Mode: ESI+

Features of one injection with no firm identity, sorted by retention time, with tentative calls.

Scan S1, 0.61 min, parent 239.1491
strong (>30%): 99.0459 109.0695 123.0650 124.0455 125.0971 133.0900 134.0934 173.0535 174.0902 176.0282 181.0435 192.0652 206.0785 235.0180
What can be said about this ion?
Best ion formula, uncertain: C10H23O6+. A better scan would help confirm this.

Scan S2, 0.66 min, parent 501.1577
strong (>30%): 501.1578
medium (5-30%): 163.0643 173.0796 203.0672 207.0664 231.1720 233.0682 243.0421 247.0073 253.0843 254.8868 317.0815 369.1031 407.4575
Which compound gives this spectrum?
Best ion formula, uncertain: C20H30NaO13+. This spectrum alone may not be enough to confirm it.

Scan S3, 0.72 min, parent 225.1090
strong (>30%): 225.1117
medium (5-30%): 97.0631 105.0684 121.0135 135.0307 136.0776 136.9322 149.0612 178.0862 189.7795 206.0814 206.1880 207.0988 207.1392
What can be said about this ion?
Precursor loses H2O to 207.0988.

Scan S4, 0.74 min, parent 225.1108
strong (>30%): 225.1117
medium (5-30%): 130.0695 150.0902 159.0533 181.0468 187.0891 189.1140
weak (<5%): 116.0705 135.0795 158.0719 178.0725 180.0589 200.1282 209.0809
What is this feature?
Best ion formula, uncertain: C12H17O4+. A better scan would help confirm this.

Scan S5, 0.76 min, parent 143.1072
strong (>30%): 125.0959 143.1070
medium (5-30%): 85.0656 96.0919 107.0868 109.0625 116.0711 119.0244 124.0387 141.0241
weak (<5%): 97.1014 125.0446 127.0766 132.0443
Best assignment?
Likely formula C8H14O2 ([M+H]+, ion C8H15O2+). A better scan would help confirm this. Confidence 0.82.
Possible structures for C8H14O2 [M+H]+ (probability): CCCC1CCCC(=O)O1, p=0.32; 4-butyl-2-methylidene-1,3-dioxolane, C=C1OCC(CCCC)O1, p=0.08; 6-Methylheptan-2,4-dione, CC(=O)CC(=O)CC(C)C, p=0.08; gamma-Octanolactone, CCCCC1CCC(=O)O1, p=0.06; none of these, p=0.46
Annotated peaks: 85.0656 C5H9O+; 97.1014 C7H13+; 125.0959 C8H13O+; 143.1070 C8H15O2+ precursor

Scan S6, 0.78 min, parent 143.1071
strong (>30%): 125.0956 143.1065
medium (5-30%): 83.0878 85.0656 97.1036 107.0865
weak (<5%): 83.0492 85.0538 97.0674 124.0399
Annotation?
Likely formula C8H14O2 ([M+H]+, ion C8H15O2+). A better scan would help confirm this. Confidence 0.74.
Annotated peaks: 83.0492 C5H7O+; 85.0656 C5H9O+; 125.0956 C8H13O+; 143.1065 C8H15O2+ precursor

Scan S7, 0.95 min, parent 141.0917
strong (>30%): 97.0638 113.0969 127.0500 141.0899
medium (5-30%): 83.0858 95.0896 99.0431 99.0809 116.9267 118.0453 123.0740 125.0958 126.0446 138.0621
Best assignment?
Composition C8H13O2+; not identified further. A better scan would help confirm this.

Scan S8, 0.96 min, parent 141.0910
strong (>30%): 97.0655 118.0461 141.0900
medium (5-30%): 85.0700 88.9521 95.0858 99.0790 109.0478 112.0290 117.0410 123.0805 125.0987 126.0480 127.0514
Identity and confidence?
Composition C8H13O2+; not identified further. A better scan would help confirm this. Confidence 0.94.
Annotated peaks: 95.0858 C7H11+; 97.0655 C6H9O+; 123.0805 C8H11O+; 141.0900 C8H13O2+ precursor

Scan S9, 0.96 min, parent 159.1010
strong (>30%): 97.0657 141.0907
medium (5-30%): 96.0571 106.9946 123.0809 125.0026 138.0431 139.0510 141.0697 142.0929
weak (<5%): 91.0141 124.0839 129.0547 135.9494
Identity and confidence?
Likely formula C8H14O3 ([M+H]+, ion C8H15O3+). A better scan would help confirm this. Confidence 0.87.
Annotated peaks: 123.0809 C8H11O+; 129.0547 C6H9O3+; 141.0907 C8H13O2+

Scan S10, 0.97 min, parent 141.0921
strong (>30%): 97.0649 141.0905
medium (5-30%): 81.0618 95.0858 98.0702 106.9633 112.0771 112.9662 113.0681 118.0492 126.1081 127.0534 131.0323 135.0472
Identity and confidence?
Precursor loses CH2O2 to 95.0858. Small ions: 97.0649 C6H9O+, 95.0858 C7H11+.

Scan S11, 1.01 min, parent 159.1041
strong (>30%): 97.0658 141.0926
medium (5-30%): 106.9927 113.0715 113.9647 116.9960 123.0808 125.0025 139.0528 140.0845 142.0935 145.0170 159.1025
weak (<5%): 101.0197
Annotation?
Precursor loses H2O to 141.0926.

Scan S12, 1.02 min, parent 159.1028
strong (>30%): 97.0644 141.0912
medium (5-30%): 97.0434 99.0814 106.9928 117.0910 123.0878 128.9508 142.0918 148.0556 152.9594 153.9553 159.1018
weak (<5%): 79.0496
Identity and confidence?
Precursor loses H2O to 141.0912. Small ions: 141.0912 C8H13O2+, 117.0910 C6H13O2+.

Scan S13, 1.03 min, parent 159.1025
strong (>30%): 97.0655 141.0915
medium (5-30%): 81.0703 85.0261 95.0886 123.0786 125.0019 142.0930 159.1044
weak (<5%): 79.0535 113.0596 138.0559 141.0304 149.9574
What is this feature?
Precursor loses H2O to 141.0915. Small ions: 141.0915 C8H13O2+, 81.0703 C6H9+.

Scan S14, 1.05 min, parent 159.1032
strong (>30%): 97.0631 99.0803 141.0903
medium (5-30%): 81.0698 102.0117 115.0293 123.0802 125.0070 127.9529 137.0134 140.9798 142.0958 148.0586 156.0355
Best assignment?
Small ions: 99.0803 C6H11O+, 81.0698 C6H9+.

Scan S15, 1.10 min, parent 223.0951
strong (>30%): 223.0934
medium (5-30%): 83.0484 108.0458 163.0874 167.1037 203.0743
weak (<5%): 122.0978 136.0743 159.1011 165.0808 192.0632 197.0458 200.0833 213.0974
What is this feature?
Best ion formula, uncertain: C10H16NaO4+. A better scan would help confirm this.

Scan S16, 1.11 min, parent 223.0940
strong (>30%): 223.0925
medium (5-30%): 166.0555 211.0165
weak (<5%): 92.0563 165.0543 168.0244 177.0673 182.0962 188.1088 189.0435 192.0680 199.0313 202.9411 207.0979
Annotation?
Best ion formula, uncertain: C10H16NaO4+. A better scan would help confirm this.

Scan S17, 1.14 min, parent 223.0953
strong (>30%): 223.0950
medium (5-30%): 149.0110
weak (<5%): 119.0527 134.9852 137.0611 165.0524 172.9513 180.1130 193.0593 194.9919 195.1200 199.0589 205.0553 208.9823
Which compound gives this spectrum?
Best ion formula, uncertain: C10H16NaO4+. A better scan would help confirm this.

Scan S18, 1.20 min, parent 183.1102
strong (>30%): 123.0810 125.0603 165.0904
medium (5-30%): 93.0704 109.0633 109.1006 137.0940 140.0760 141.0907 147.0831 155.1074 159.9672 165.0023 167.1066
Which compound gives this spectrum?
Small ions: 109.1006 C8H13+.

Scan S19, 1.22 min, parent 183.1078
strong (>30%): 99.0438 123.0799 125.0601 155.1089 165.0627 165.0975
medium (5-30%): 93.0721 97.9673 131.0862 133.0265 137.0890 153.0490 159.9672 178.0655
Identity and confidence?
Precursor loses H2O to 165.0975.

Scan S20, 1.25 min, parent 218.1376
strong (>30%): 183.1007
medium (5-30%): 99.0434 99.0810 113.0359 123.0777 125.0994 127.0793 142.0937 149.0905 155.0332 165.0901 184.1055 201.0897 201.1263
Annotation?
Likely formula C10H16O4 ([M+NH4]+, ion C10H20NO4+). A better scan would help confirm this. Confidence 0.89.
Possible structures for C10H16O4 [M+NH4]+ (probability): 6,9-dioxo-decanoic acid, CC(=O)CCC(=O)CCCCC(=O)O, p=0.14; none of these, p=0.86
Annotated peaks: 99.0434 C5H7O2+; 99.0810 C6H11O+; 165.0901 C10H13O2+; 183.1007 C10H15O3+

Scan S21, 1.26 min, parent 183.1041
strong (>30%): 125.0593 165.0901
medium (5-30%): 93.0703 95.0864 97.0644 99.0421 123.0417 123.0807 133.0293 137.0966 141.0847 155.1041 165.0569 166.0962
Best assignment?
Unknown.

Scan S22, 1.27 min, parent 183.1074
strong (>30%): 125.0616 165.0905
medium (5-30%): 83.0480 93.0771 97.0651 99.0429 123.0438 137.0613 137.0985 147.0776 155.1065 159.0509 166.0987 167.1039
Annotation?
Unassigned.

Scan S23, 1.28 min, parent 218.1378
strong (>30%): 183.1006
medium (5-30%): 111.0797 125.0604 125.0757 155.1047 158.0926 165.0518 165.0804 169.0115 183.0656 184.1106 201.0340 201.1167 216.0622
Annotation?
Likely formula C10H16O4 ([M+NH4]+, ion C10H20NO4+). A better scan would help confirm this. Confidence 0.89.
Possible structures for C10H16O4 [M+NH4]+ (probability): 6,9-dioxo-decanoic acid, CC(=O)CCC(=O)CCCCC(=O)O, p=0.26; 2-[1-(carboxymethyl)cyclohexyl]acetic acid, O=C(O)CC1(CC(=O)O)CCCCC1, p=0.04; none of these, p=0.70
Annotated peaks: 111.0797 C7H11O+; 125.0604 C7H9O2+; 183.1006 C10H15O3+

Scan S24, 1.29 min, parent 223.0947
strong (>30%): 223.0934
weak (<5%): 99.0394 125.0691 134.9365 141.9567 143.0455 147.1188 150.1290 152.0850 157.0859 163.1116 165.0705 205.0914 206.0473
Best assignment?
Best ion formula, uncertain: C10H16NaO4+. A better scan would help confirm this.

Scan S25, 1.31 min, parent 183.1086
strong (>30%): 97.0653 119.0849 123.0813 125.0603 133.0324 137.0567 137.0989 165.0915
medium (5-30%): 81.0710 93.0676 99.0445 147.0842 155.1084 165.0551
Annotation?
Unknown.

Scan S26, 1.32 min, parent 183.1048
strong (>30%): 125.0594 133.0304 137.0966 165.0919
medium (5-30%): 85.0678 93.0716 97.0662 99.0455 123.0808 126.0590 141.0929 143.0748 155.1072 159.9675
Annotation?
Precursor loses C2H2O to 141.0929.

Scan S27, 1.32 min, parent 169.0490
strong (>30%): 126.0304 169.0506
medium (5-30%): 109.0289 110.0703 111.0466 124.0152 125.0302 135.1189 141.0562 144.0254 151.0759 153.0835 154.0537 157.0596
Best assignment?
Composition C8H9O4+; not identified further. A better scan would help confirm this.

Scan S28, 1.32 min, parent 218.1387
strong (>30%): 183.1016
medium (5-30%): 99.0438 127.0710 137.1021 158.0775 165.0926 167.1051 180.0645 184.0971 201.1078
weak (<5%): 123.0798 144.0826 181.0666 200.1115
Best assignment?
Likely formula C10H16O4 ([M+NH4]+, ion C10H20NO4+). A better scan would help confirm this. Confidence 0.92.
Possible structures for C10H16O4 [M+NH4]+ (probability): 6,9-dioxo-decanoic acid, CC(=O)CCC(=O)CCCCC(=O)O, p=0.21; none of these, p=0.79
Annotated peaks: 99.0438 C5H7O2+; 123.0798 C8H11O+; 183.1016 C10H15O3+; 184.0971 C9H14NO3+

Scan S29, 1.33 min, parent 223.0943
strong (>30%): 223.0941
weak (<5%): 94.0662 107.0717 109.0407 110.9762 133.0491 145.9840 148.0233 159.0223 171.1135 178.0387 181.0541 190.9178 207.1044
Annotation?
Best ion formula, uncertain: C10H16NaO4+. A better scan would help confirm this.
